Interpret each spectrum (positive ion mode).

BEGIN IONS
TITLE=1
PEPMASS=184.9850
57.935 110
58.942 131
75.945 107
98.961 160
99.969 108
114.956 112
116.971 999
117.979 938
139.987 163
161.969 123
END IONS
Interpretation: Reads as inorganic or metal-containing ion. tR 10.7 min. Energy setting: 35.

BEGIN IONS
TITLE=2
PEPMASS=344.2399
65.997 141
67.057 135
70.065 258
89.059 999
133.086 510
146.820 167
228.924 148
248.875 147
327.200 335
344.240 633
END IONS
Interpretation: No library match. Candidate ion formulas, none certain: C16H35NNaO5+ (67% of fragment height). The spectrum may be mixed. tR 10.7 min. Energy setting: 35.

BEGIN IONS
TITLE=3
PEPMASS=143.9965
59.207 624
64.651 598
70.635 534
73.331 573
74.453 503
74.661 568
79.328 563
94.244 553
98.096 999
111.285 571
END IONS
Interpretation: Reads as inorganic or metal-containing ion. This scan alone may not settle the call. tR 10.7 min. Energy setting: 35.

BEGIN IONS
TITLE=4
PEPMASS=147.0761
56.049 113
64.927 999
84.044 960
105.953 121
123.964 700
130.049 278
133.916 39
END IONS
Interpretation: Ion formula C5H11N2O3+; adduct and structure open. Some main peaks are unassigned, so the spectrum may be mixed. The spectrum may be mixed. tR 10.7 min. Energy setting: 35.

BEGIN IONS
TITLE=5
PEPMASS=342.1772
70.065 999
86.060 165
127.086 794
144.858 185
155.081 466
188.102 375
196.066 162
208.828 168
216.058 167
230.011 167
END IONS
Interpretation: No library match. No confident formula. tR 10.7 min. Energy setting: 35.

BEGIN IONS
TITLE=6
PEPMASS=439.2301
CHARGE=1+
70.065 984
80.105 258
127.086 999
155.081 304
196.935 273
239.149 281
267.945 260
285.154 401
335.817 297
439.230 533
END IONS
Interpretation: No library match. No confident formula. tR 10.7 min. Energy setting: 35.

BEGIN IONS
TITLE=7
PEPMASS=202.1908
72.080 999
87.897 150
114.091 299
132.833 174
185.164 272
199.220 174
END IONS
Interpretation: Likely N-[4-(4-aminobutylamino)butyl]acetamide, CC(=O)NCCCCNCCCCN (C10H23N3O, [M+H]+). Class: Carboximidic acids and derivatives. The spectrum may be mixed. tR 10.8 min. Energy setting: 35.
Assigned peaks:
72.080 C4H10N+ (*CCCCN)
114.091 C6H12NO+ (*CCCCNC(C)=O)
185.164 C10H21N2O+
Ranked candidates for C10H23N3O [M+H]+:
N-[4-(4-aminobutylamino)butyl]acetamide, CC(=O)NCCCCNCCCCN: 0.70
none of these: 0.30

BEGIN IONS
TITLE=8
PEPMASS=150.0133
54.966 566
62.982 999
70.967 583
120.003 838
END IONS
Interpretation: Reads as inorganic or metal-containing ion. tR 10.8 min. Energy setting: 35.

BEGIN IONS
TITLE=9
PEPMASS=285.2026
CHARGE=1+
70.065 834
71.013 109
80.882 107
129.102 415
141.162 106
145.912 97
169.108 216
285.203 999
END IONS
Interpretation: Likely formula C12H24N6O2 ([M+H]+, ion C12H25N6O2+). This scan alone may not settle the call. tR 10.8 min. Energy setting: 35.
Assigned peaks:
70.065 C4H8N+
71.013 C3H3O2+
129.102 C6H13N2O+
169.108 C7H13N4O+
285.203 C12H25N6O2+ (precursor)
Ranked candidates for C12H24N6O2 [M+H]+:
N=C(N)NCCCCNC(=O)C1CCCN1C(=O)CN (in silico): 0.20
none of these: 0.80

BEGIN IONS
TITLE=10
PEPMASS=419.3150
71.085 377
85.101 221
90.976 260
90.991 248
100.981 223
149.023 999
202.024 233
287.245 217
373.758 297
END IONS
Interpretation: Likely formula C26H42O4 ([M+H]+, ion C26H43O4+). tR 10.8 min. Energy setting: 35.
Assigned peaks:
71.085 C5H11+
85.101 C6H13+
149.023 C8H5O3+
Ranked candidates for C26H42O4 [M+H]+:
Diisononyl phthalate, CC(C)CCCCCCOC(=O)c1ccccc1C(=O)OCCCCCCC(C)C: 0.30
Octyl decyl phthalate, CCCCCCCCCCOC(=O)c1ccccc1C(=O)OCCCCCCCC: 0.04
none of these: 0.66

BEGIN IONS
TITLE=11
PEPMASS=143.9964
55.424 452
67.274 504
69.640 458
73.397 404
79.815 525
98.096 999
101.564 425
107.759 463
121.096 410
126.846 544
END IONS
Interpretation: Reads as inorganic or metal-containing ion. This scan alone may not settle the call. tR 10.8 min. Energy setting: 35.

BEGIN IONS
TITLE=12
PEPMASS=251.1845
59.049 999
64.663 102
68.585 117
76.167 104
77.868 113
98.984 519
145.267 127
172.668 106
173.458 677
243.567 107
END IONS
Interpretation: Likely formula C12H26O5 ([M+H]+, ion C12H27O5+). Some main peaks are unassigned, so the spectrum may be mixed. tR 10.8 min. Energy setting: 35.

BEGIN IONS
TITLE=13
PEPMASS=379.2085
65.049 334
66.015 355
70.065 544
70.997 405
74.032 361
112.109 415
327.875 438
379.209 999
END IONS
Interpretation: Ion formula C17H27N6O4+; adduct and structure open. This scan alone may not settle the call. tR 10.9 min. Energy setting: 35.

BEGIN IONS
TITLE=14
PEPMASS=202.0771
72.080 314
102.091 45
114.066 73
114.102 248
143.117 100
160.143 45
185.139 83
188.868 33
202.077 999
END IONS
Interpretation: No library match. No confident formula. The spectrum may be mixed. tR 10.9 min. Energy setting: 35.

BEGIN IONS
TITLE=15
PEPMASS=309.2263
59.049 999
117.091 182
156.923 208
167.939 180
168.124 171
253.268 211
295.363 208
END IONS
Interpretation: Likely PPG (5), CC(O)COC(C)COC(C)COC(C)COC(C)CO (C15H32O6, [M+H]+). tR 10.9 min. Energy setting: 35.
Assigned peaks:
59.049 C3H7O+
117.091 C6H13O2+
Ranked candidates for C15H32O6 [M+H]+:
PPG (5), CC(O)COC(C)COC(C)COC(C)COC(C)CO: 0.79
none of these: 0.21

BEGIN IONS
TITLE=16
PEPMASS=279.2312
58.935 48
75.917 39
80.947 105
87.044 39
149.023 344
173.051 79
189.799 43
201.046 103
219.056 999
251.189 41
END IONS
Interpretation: Tentative composition C18H31O2+. Another ion of the same compound would help confirm this. The spectrum may be mixed. tR 10.9 min. Energy setting: 35.

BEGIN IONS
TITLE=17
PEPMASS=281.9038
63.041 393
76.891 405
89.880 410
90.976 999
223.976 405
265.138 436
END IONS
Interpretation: Reads as inorganic or metal-containing ion. tR 10.9 min. Energy setting: 35.

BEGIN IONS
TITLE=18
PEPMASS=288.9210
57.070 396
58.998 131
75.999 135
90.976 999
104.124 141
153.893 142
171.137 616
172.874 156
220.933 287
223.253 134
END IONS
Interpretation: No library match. No confident formula. tR 10.9 min. Energy setting: 35.

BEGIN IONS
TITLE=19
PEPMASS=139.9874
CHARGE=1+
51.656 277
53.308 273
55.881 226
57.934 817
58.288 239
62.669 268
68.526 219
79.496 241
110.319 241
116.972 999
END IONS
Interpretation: Reads as inorganic or metal-containing ion. tR 10.9 min. Energy setting: 35.

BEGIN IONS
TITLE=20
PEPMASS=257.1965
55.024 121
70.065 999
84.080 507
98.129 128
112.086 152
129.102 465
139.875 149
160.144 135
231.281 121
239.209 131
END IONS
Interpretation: Likely formula C12H24N4O2 ([M+H]+, ion C12H25N4O2+). tR 10.9 min. Energy setting: 35.
Assigned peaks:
70.065 C4H8N+
84.080 C5H10N+
112.086 C5H10N3+
129.102 C6H13N2O+
160.144 C7H18N3O+
Ranked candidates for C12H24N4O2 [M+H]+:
CNC(=O)C(CCCCN)NC(=O)C1CCCN1 (in silico): 0.16
none of these: 0.84

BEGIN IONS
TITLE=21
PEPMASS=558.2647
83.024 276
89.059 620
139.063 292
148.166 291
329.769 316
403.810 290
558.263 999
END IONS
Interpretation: Ion formula C26H36N7O7+; adduct and structure open. This scan alone may not settle the call. tR 10.9 min. Energy setting: 35.

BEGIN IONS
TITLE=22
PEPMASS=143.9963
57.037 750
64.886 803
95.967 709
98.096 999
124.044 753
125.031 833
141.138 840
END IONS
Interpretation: Reads as inorganic or metal-containing ion. This scan alone may not settle the call. tR 10.9 min. Energy setting: 35.

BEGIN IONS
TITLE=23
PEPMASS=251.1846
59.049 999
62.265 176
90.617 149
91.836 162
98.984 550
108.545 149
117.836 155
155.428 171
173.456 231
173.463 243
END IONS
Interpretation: Tentative composition C12H27O5+. Some main peaks are unassigned, so the spectrum may be mixed. tR 11.0 min. Energy setting: 35.

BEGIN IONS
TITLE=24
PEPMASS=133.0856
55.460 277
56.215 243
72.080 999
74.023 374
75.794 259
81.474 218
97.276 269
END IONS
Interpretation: Ion formula C6H13O3+; adduct and structure open. This scan alone may not settle the call. Some main peaks are unassigned, so the spectrum may be mixed. tR 11.0 min. Energy setting: 35.

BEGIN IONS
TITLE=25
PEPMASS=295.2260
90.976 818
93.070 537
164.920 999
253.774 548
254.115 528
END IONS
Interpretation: Ion formula C18H31O3+; adduct and structure open. This scan alone may not settle the call. Some main peaks are unassigned, so the spectrum may be mixed. The spectrum may be mixed. tR 11.0 min. Energy setting: 35.

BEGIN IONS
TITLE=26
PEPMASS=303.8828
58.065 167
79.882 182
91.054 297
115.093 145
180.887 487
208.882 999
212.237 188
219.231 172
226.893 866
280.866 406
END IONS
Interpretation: Reads as inorganic or metal-containing ion. The spectrum may be mixed. tR 11.0 min. Energy setting: 35.

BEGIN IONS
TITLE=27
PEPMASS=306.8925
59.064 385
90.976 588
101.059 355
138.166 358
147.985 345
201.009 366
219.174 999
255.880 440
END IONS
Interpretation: Reads as inorganic or metal-containing ion. This scan alone may not settle the call. tR 11.0 min. Energy setting: 35.

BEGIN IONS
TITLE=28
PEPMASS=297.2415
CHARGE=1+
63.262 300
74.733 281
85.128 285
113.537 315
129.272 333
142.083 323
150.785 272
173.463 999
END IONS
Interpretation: Ion formula C18H33O3+; adduct and structure open. This scan alone may not settle the call. Some main peaks are unassigned, so the spectrum may be mixed. tR 11.1 min. Energy setting: 35.

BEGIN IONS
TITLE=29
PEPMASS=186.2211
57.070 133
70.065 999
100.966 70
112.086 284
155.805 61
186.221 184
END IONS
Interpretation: Ion formula C12H28N+; adduct and structure open. The spectrum may be mixed. tR 11.1 min. Energy setting: 35.

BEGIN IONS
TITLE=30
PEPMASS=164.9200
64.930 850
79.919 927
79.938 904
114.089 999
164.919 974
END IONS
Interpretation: Reads as inorganic or metal-containing ion. tR 11.1 min. Energy setting: 35.

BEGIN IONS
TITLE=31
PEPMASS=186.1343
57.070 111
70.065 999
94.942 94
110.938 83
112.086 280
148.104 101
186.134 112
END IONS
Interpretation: Tentative composition C7H16N5O+. tR 11.1 min. Energy setting: 35.
Assigned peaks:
57.070 C4H9+
70.065 C4H8N+
112.086 C5H10N3+
186.134 C7H16N5O+ (precursor)

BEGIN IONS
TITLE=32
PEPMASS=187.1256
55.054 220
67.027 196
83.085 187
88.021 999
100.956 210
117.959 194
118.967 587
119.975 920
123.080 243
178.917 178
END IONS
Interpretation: Ion formula C9H19N2S+; adduct and structure open. This scan alone may not settle the call. Some main peaks are unassigned, so the spectrum may be mixed. The spectrum may be mixed. tR 11.1 min. Energy setting: 35.

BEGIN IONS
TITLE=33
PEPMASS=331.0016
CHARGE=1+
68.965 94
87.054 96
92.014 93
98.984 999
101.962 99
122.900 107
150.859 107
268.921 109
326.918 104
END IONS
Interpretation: Reads as inorganic or metal-containing ion. tR 11.1 min. Energy setting: 35.

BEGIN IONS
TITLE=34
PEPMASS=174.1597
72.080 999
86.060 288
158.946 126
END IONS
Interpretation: Likely formula C8H19N3O ([M+H]+, ion C8H20N3O+). tR 11.1 min. Energy setting: 35.
Assigned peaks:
72.080 C4H10N+
86.060 C4H8NO+
Ranked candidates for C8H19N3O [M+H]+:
N-(4-aminobutyl)-3-(methylamino)propanamide, CNCCC(=O)NCCCCN (in silico): 0.07
N'-(4-aminobutyl)-3-methoxypropanimidamide, COCCC(N)=NCCCCN: 0.05
4-amino-N-(4-aminobutyl)butanamide, NCCCCNC(=O)CCCN: 0.05
none of these: 0.83

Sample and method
Species: Homo sapiens
Mass spectrometer: Obitrap ID-X Tribrid
Sample: material: tibial bone; time: 2-10 days (fresh, pre-placement); method: HILIC, positive ESI, metabolomics; clinical group: deceased body donor; decomposition stage: Fresh
Title: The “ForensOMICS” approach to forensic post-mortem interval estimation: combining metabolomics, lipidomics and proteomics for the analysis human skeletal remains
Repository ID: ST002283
